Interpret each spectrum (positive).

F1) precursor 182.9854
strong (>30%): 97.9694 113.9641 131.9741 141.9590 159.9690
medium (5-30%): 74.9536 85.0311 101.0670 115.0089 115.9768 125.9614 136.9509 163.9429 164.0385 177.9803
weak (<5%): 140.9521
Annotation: Likely inorganic or metal-containing ion. RT 60 s.

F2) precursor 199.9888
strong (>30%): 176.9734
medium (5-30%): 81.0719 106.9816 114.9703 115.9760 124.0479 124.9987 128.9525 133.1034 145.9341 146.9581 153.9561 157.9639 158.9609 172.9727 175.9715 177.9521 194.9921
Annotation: Likely inorganic or metal-containing ion. RT 62 s.

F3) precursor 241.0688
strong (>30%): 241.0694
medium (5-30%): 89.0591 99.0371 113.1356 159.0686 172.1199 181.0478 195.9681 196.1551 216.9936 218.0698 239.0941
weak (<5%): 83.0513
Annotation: Tentatively triacetin, CC(=O)OCC(COC(C)=O)OC(C)=O or a related isomer (C9H14O6, [M+Na]+). RT 61 s.

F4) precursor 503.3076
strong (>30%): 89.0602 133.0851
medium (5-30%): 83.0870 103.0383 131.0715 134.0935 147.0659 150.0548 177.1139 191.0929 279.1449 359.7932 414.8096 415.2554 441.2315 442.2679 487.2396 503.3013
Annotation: Likely undecaethylene glycol, OCCOCCOCCOCCOCCOCCOCCOCCOCCOCCOCCO (C22H46O12, [M+H]+). Class: Organooxygen compounds. RT 62 s.
Possible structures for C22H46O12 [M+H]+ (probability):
- undecaethylene glycol, OCCOCCOCCOCCOCCOCCOCCOCCOCCOCCOCCO: 0.83
- not listed: 0.17
Assigned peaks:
- m/z 89.0602 C4H9O2+ (*CCOCCO)
- m/z 103.0383 C4H7O3+
- m/z 133.0851 C6H13O3+ (*CCOCCOCCO)
- m/z 147.0659 C6H11O4+
- m/z 415.2554 C18H39O10+ (*OCCOCCOCCOCCOCCOCCOCCOCCOCCO)
- m/z 441.2315 C19H37O11+
- m/z 503.3013 precursor

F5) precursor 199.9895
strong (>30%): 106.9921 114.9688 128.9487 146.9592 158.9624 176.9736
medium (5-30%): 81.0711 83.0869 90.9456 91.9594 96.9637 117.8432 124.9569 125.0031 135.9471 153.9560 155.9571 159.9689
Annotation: Likely inorganic or metal-containing ion. RT 58 s.

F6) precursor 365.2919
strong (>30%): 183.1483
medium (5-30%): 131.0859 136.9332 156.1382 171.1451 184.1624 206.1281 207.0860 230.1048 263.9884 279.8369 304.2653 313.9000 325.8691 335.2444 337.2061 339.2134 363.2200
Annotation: Ion formula C20H37N4O2+; adduct and structure open. A better scan would help confirm this. RT 86 s.
Assigned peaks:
- m/z 131.0859 C10H11+
- m/z 156.1382 C9H18NO+
- m/z 183.1483 C10H19N2O+
- m/z 206.1281 C11H16N3O+
- m/z 335.2444 C18H31N4O2+

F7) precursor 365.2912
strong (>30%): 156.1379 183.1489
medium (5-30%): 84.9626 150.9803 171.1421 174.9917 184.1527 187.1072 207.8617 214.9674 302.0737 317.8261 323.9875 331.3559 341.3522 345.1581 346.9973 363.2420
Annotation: Ion formula probably C20H37N4O2+. This ion alone may not settle the call. RT 89 s.
Assigned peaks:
- m/z 156.1379 C9H18NO+
- m/z 183.1489 C10H19N2O+

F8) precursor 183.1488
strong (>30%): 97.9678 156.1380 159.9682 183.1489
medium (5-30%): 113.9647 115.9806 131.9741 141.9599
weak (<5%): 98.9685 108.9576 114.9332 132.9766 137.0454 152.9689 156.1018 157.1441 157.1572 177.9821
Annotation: Ion C10H19N2O+, likely [M+H]+ of C10H18N2O; structure open. Some main peaks are unassigned, so the spectrum may be mixed. RT 78 s.

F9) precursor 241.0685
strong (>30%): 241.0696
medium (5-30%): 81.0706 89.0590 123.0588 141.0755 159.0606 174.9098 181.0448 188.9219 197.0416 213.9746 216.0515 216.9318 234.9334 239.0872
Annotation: Ion formula probably C9H14NaO6+. RT 58 s.

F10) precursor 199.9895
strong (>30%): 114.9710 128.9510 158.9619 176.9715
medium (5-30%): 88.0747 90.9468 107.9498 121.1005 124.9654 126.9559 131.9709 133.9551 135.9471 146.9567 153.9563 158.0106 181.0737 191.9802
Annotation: Likely inorganic or metal-containing ion. RT 60 s.

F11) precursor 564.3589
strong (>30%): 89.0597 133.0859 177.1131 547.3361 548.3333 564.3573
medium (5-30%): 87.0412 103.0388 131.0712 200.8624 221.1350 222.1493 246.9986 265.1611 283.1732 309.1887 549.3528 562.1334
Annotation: Likely dodecaethylene glycol, OCCOCCOCCOCCOCCOCCOCCOCCOCCOCCOCCOCCO (C24H50O13, [M+NH4]+). A better scan would help confirm this. RT 96 s.
Possible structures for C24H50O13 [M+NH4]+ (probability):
- dodecaethylene glycol, OCCOCCOCCOCCOCCOCCOCCOCCOCCOCCOCCOCCO: 0.79
- not listed: 0.21
Assigned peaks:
- m/z 89.0597 C4H9O2+ (*CCOCCO)
- m/z 103.0388 C4H7O3+
- m/z 131.0712 C6H11O3+
- m/z 133.0859 C6H13O3+ (*CCOCCOCCO)
- m/z 177.1131 C8H17O4+ (*CCOCCOCCOCCO)
- m/z 222.1493 C13H20NO2+
- m/z 564.3573 precursor

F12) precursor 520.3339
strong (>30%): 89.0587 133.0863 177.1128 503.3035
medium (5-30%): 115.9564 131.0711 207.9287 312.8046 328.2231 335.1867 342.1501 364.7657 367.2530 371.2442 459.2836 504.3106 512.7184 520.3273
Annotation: Likely undecaethylene glycol, OCCOCCOCCOCCOCCOCCOCCOCCOCCOCCOCCO (C22H46O12, [M+NH4]+). Class: Organooxygen compounds. RT 62 s.
Possible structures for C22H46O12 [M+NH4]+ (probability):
- undecaethylene glycol, OCCOCCOCCOCCOCCOCCOCCOCCOCCOCCOCCO: 0.83
- not listed: 0.17
Assigned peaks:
- m/z 131.0711 C6H11O3+
- m/z 133.0863 C6H13O3+ (*CCOCCOCCO)
- m/z 177.1128 C8H17O4+ (*CCOCCOCCOCCO)
- m/z 371.2442 C20H35O6+
- m/z 503.3035 C22H47O12+
- m/z 520.3273 precursor

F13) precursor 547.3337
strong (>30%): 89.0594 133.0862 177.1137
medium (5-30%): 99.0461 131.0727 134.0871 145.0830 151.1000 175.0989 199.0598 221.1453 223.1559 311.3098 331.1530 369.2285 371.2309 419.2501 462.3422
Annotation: Likely dodecaethylene glycol, OCCOCCOCCOCCOCCOCCOCCOCCOCCOCCOCCOCCO (C24H50O13, [M+H]+). Class: Organooxygen compounds. RT 95 s.
Possible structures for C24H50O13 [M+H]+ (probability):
- dodecaethylene glycol, OCCOCCOCCOCCOCCOCCOCCOCCOCCOCCOCCOCCO: 0.82
- OCCOCCOCCOCCOCCOCCCCOCCOCCOCCOCCOCCOO: 0.05
- not listed: 0.13
Assigned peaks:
- m/z 89.0594 C4H9O2+ (*CCOCCO)
- m/z 133.0862 C6H13O3+ (*CCOCCOCCO)
- m/z 199.0598 C9H11O5+

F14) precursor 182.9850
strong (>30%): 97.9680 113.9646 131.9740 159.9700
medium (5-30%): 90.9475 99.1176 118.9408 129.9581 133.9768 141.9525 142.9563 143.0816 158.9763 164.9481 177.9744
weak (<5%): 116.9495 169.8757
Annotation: Likely inorganic or metal-containing ion. RT 59 s.

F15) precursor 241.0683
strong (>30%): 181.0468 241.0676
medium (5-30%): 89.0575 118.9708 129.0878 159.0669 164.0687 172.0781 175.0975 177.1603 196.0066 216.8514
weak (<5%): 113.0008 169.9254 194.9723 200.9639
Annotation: Tentatively triacetin, CC(=O)OCC(COC(C)=O)OC(C)=O or a related isomer (C9H14O6, [M+Na]+). RT 57 s.

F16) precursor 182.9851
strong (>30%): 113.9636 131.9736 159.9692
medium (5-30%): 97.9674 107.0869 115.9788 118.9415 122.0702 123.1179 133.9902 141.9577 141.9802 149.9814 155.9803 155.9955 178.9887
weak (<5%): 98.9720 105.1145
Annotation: Likely inorganic or metal-containing ion. RT 69 s.

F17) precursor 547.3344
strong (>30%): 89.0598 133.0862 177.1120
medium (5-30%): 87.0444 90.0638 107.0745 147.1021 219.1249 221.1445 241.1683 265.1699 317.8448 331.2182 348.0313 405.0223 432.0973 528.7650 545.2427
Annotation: Likely dodecaethylene glycol, OCCOCCOCCOCCOCCOCCOCCOCCOCCOCCOCCOCCO (C24H50O13, [M+H]+). Class: Organooxygen compounds. RT 92 s.
Possible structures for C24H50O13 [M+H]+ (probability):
- dodecaethylene glycol, OCCOCCOCCOCCOCCOCCOCCOCCOCCOCCOCCOCCO: 0.82
- not listed: 0.18
Assigned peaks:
- m/z 87.0444 C4H7O2+
- m/z 89.0598 C4H9O2+ (*CCOCCO)
- m/z 133.0862 C6H13O3+ (*CCOCCOCCO)
- m/z 147.1021 C7H15O3+
- m/z 177.1120 C8H17O4+ (*CCOCCOCCOCCO)

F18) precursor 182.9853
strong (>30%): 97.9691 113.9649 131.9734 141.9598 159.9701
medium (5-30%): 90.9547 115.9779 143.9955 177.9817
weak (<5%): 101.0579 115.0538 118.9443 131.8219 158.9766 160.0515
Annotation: Likely inorganic or metal-containing ion. RT 61 s.

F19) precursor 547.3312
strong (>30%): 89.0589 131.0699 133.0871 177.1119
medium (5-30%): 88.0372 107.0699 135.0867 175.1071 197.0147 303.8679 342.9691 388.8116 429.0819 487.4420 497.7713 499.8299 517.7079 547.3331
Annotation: Likely dodecaethylene glycol, OCCOCCOCCOCCOCCOCCOCCOCCOCCOCCOCCOCCO (C24H50O13, [M+H]+). RT 94 s.

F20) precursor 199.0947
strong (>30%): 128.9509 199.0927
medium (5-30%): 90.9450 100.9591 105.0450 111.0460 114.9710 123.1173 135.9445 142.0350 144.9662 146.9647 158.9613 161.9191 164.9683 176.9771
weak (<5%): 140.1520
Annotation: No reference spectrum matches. No formula scored well. Fragments with one fitting formula: 105.0450 C6H5N2+. RT 75 s.

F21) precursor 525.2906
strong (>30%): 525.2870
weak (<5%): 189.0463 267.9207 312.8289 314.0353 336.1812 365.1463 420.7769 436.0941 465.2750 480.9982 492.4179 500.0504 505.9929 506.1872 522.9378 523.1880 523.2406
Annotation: Ion formula C22H46NaO12+; adduct and structure open. This ion alone may not settle the call. RT 59 s.

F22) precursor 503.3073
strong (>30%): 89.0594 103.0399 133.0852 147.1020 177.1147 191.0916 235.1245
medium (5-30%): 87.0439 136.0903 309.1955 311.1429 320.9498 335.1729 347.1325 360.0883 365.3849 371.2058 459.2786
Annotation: Likely undecaethylene glycol, OCCOCCOCCOCCOCCOCCOCCOCCOCCOCCOCCO (C22H46O12, [M+H]+). Some main peaks are unassigned, so the spectrum may be mixed. RT 61 s.

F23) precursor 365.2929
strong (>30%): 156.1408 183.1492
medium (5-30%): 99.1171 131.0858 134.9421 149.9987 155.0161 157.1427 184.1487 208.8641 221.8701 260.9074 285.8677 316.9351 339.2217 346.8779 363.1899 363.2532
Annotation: Possibly a dimer of the ion at 183.1492. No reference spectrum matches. No formula scored well. Fragments with one fitting formula: 131.0858 C10H11+, 99.1171 C7H15+. RT 88 s.

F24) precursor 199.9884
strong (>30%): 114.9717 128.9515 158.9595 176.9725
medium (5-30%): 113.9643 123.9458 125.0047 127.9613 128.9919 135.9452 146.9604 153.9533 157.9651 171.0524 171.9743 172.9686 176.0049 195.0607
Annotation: Likely inorganic or metal-containing ion. RT 63 s.

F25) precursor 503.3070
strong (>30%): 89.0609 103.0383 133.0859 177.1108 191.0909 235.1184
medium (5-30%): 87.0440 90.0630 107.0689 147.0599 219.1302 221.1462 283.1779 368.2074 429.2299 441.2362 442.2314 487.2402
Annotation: Ion formula C22H47O12+; adduct and structure open. RT 60 s.

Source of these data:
Species: Homo sapiens
Acquired on: maXis
Extract: 90% ethanol-water
Material: feces (swab extract)
Data set: AMG Veg 500 09222016
